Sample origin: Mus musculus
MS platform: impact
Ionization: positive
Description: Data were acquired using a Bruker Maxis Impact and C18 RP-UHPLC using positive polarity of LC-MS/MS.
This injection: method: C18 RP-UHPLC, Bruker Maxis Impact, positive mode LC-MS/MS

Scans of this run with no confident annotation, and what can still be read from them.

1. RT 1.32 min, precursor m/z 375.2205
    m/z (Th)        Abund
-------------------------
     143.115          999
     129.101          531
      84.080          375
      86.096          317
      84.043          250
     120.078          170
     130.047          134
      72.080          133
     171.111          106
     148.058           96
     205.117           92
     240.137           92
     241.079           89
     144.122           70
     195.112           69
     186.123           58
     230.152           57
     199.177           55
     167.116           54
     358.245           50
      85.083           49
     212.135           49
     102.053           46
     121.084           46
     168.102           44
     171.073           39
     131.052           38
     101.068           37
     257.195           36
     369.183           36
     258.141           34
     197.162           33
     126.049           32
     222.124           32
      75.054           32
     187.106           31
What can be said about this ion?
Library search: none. No formula scored well. Low-mass fragments fit 86.096 C5H12N+, 72.080 C4H10N+.

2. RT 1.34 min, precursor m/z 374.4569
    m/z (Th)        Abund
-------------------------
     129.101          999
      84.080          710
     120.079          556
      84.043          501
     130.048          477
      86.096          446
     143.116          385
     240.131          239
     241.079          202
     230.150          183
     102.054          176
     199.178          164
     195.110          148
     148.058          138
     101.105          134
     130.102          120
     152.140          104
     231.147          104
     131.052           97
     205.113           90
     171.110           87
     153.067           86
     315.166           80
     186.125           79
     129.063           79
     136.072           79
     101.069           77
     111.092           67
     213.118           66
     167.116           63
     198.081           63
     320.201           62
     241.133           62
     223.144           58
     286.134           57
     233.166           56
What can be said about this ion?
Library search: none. No formula scored well. Low-mass fragments fit 111.092 C6H11N2+, 86.096 C5H12N+, 84.080 C5H10N+.

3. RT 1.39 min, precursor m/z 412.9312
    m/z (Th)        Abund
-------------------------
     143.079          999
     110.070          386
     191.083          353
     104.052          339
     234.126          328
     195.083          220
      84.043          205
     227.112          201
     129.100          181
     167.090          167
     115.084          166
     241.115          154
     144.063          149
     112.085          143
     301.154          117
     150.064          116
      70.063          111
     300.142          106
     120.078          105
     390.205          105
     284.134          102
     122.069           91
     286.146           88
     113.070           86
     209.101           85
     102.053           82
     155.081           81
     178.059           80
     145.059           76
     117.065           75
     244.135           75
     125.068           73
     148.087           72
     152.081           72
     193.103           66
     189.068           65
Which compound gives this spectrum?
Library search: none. No formula scored well. Low-mass fragments fit 117.065 C4H9N2O2+.

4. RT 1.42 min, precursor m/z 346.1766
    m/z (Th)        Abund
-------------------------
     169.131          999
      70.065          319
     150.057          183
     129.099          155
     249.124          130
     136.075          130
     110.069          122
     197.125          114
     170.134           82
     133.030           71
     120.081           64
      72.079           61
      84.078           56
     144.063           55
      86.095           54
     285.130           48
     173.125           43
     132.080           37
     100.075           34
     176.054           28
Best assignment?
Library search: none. No formula scored well. Low-mass fragments fit 70.065 C4H8N+.

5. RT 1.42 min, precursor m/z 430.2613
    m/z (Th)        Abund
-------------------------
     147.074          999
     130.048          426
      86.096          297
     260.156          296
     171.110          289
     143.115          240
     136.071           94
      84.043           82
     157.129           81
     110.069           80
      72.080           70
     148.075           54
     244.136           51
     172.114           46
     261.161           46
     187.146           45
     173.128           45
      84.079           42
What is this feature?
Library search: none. No formula scored well. Low-mass fragments fit 86.096 C5H12N+, 72.080 C4H10N+.

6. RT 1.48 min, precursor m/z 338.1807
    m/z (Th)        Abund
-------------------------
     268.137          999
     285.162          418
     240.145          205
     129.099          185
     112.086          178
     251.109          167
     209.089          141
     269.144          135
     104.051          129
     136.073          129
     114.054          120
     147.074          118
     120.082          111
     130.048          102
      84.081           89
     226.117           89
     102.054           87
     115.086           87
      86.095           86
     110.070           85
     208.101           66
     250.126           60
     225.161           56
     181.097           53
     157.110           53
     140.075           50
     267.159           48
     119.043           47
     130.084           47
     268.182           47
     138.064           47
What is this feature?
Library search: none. No formula scored well. Low-mass fragments fit 115.086 C5H11N2O+, 102.054 C4H8NO2+, 84.081 C5H10N+.

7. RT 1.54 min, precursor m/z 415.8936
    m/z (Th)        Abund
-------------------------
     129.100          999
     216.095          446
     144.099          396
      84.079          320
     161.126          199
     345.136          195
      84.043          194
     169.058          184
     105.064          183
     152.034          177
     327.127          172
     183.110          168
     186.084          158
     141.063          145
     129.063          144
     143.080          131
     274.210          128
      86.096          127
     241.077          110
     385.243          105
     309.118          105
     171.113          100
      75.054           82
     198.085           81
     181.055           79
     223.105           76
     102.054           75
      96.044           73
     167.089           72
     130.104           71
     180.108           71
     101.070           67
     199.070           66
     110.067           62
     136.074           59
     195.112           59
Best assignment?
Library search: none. No formula scored well. Low-mass fragments fit 102.054 C4H8NO2+, 101.070 C4H9N2O+, 86.096 C5H12N+, 75.054 C2H7N2O+.

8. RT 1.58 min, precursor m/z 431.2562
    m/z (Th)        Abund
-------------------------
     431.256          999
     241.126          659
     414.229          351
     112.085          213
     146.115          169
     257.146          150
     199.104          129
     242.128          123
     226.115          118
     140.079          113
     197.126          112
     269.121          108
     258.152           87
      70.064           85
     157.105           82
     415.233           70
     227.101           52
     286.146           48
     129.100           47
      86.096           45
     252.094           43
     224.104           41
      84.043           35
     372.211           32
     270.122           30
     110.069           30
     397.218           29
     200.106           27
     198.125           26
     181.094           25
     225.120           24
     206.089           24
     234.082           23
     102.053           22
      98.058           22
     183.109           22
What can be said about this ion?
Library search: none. No formula scored well. Precursor loses NH3 to 414.229. Low-mass fragments fit 86.096 C5H12N+.

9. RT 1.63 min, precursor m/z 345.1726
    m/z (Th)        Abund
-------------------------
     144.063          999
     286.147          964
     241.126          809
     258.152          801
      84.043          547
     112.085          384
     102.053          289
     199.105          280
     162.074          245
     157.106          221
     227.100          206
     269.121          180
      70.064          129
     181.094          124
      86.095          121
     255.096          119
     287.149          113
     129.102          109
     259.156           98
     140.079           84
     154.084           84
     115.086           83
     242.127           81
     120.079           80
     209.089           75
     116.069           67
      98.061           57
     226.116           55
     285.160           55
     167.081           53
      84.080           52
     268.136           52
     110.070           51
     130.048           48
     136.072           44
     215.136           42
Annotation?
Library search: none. No formula scored well. Low-mass fragments fit 115.086 C5H11N2O+, 98.061 C5H8NO+, 84.080 C5H10N+.

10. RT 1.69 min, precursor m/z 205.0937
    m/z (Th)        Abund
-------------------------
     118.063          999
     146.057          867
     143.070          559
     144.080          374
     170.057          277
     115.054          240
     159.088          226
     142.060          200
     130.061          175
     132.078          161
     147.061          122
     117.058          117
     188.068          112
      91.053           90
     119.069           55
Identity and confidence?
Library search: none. No formula scored well. Precursor loses H2O + NH3 to 170.057, CH2O2 to 159.088, C2H5NO2 to 130.061. Low-mass fragments fit 142.060 C5H8N3O2+.

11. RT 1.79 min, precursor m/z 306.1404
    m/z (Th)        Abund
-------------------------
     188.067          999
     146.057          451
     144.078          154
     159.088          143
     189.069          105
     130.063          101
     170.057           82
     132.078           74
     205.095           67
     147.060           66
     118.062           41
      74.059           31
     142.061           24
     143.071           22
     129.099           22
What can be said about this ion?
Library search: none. Ranked ion formulas (unconfirmed): C13H24NO5S+, score 0.13.

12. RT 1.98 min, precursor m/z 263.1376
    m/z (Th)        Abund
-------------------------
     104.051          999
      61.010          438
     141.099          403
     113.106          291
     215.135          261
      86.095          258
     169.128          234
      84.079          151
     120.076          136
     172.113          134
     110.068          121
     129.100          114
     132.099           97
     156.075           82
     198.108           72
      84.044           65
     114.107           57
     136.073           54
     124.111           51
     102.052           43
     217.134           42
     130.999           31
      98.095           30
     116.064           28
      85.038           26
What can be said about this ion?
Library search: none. No formula scored well.

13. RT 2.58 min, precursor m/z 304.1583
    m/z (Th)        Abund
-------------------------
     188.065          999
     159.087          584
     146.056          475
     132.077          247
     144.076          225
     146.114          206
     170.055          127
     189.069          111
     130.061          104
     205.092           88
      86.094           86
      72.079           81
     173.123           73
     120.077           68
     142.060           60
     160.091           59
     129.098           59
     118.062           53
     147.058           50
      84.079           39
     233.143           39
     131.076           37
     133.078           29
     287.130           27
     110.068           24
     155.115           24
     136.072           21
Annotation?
Best ion formula, uncertain: C17H22NO4+. This spectrum alone may not be enough to confirm it. Much of the strong signal is not assigned to this ion.

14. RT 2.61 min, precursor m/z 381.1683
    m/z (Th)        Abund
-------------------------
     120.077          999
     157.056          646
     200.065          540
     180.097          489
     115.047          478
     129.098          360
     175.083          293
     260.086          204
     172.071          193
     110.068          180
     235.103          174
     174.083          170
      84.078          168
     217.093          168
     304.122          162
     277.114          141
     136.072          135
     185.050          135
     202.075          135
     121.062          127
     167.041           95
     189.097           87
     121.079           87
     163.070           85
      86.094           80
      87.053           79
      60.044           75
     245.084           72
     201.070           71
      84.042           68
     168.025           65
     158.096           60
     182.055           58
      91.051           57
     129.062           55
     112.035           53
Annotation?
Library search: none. No formula scored well. Low-mass fragments fit 60.044 C2H6NO+.

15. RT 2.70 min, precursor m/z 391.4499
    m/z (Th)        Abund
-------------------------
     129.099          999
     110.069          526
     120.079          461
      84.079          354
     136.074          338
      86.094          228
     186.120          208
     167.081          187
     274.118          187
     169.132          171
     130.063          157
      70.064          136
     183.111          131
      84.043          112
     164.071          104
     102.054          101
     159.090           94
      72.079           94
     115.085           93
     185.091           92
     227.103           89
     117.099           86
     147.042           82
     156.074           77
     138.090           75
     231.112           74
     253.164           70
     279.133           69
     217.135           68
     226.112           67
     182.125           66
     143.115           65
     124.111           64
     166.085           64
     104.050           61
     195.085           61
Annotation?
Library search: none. No formula scored well. Low-mass fragments fit 104.050 C7H6N+, 102.054 C4H8NO2+.

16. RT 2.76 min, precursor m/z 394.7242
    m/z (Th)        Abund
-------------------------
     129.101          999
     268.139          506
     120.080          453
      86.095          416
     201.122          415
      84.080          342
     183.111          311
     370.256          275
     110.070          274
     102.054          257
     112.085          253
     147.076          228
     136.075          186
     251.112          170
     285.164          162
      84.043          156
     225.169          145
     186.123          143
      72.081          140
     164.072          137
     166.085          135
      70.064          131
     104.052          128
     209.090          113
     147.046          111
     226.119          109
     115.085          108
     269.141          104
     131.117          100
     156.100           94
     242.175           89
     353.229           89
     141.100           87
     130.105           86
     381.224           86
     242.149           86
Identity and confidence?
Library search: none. No formula scored well. Low-mass fragments fit 147.076 C5H11N2O3+, 102.054 C4H8NO2+, 84.080 C5H10N+, 72.081 C4H10N+.
